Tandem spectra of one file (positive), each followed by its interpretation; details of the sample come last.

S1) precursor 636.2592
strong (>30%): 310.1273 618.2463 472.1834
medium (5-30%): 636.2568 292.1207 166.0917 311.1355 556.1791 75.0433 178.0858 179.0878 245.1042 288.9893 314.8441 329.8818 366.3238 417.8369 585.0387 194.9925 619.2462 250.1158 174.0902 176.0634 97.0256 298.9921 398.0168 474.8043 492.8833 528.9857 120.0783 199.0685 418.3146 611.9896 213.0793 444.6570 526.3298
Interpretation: Losses from the precursor: H2O to 618.2463. Low-mass fragments fit 75.0433 C3H7O2+. No confident formula. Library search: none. tR 1.2 min.

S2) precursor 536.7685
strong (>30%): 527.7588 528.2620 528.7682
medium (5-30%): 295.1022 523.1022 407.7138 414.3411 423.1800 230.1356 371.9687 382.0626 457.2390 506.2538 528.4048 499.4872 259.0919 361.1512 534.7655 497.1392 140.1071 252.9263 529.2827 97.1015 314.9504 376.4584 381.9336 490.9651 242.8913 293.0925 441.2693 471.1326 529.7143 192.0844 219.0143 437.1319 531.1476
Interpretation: Low-mass fragments fit 140.1071 C8H14NO+, 97.1015 C7H13+. No confident formula. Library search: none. tR 3.0 min.

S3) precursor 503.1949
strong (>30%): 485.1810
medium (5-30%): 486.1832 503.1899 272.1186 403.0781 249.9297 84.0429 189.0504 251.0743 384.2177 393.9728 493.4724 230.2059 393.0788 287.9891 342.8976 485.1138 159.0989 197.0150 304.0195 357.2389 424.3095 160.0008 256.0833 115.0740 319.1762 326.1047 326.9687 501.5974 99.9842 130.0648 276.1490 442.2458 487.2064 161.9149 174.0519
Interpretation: Losses from the precursor: H2O to 485.1810. Low-mass fragments fit 130.0648 C9H8N+. No confident formula. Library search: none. tR 3.4 min.

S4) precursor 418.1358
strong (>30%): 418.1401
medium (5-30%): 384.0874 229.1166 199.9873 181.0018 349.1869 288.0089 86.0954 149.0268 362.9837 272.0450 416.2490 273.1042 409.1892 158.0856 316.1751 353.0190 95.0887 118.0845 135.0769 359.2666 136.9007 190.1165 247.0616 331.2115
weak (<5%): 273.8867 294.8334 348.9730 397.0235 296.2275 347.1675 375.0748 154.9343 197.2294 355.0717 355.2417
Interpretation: Tentative composition C21H21N3NaO5+. Another ion of the same compound would help confirm this. tR 3.8 min.

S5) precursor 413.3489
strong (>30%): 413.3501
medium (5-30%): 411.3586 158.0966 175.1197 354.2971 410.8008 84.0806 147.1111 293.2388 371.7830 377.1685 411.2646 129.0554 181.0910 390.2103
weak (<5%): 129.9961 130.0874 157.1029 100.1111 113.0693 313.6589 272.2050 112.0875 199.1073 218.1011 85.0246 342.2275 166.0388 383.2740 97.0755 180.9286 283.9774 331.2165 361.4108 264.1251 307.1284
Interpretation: Low-mass fragments fit 158.0966 C11H12N+, 129.0554 C6H9O3+, 100.1111 C6H14N+, 97.0755 C5H9N2+, 84.0806 C5H10N+. Commonly read as 84.0806 (lysine or pipecolate immonium), though other structures fit. No confident formula. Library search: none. tR 5.9 min.

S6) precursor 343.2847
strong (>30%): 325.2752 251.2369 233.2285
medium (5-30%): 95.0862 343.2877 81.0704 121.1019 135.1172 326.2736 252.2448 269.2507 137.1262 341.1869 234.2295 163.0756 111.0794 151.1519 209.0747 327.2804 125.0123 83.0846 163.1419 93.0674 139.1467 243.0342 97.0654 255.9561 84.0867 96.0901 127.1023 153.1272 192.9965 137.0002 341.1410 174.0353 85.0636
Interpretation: Ion C20H39O4+, likely [M+H]+ of C20H38O4; structure open. Class: Glycerolipids. tR 6.8 min.
Annotated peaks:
- 81.0704: C6H9+
- 83.0846: C6H11+
- 85.0636: C5H9O+
- 95.0862: C7H11+
- 97.0654: C6H9O+
- 111.0794: C7H11O+
- 121.1019: C9H13+
- 135.1172: C10H15+
- 153.1272: C10H17O+ (loss of C10H22O3)
- 251.2369: C17H31O+ (loss of C3H8O3)
- 325.2752: C20H37O3+ (loss of H2O)
- 343.2877: C20H39O4+ precursor

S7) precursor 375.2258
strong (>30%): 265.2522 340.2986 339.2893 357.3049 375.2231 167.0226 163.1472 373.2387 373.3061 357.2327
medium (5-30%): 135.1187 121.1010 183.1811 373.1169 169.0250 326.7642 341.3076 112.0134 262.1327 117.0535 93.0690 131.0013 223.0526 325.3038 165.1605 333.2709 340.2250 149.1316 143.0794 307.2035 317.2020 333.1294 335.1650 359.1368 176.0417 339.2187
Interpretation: Low-mass fragments fit 163.1472 C12H19+, 149.1316 C11H17+, 121.1010 C9H13+, 117.0535 C5H9O3+, 93.0690 C7H9+. No confident formula. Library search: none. tR 7.2 min.

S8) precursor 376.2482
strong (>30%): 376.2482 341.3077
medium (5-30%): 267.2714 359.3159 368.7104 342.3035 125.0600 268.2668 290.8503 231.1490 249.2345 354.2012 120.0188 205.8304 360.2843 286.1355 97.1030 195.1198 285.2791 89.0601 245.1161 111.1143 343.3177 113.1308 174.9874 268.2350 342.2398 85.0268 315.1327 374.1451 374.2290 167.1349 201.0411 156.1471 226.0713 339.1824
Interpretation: Tentative composition C22H34NO4+. Much of the strong signal is not assigned to this ion. tR 7.6 min.

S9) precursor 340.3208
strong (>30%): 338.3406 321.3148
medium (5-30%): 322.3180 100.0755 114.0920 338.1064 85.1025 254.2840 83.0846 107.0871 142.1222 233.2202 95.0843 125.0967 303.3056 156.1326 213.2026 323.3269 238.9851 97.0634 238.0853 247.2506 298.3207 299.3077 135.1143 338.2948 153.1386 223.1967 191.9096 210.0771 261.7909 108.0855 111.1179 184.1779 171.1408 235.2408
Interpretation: Low-mass fragments fit 125.0967 C8H13O+, 114.0920 C6H12NO+, 83.0846 C6H11+. No confident formula. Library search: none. tR 8.3 min.

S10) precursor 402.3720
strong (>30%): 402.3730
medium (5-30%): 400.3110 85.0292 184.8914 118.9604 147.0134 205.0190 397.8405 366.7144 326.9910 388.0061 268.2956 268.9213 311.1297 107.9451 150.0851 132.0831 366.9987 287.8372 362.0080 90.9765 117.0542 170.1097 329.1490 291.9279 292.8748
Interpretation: Low-mass fragments fit 117.0542 C5H9O3+, 85.0292 C4H5O2+. No confident formula. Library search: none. tR 9.0 min.

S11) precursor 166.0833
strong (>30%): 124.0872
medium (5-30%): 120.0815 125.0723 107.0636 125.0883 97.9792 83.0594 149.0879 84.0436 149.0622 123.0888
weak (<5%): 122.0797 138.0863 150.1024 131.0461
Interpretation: Low-mass fragments fit 84.0436 C4H6NO+. No confident formula. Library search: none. tR 10.1 min.

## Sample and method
Organism or sample type: Homo sapiens
Acquired on: impact
Preparation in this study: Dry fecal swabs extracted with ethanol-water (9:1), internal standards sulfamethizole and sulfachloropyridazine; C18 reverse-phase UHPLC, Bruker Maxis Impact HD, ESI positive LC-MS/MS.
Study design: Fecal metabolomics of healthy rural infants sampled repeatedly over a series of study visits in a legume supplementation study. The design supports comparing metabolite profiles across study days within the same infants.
Clinical group: healthy
Time: day 6
Material: feces
Extract: ethanol-water (9:1)
Method: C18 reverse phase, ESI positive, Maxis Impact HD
Dataset: Malawi Legume Study
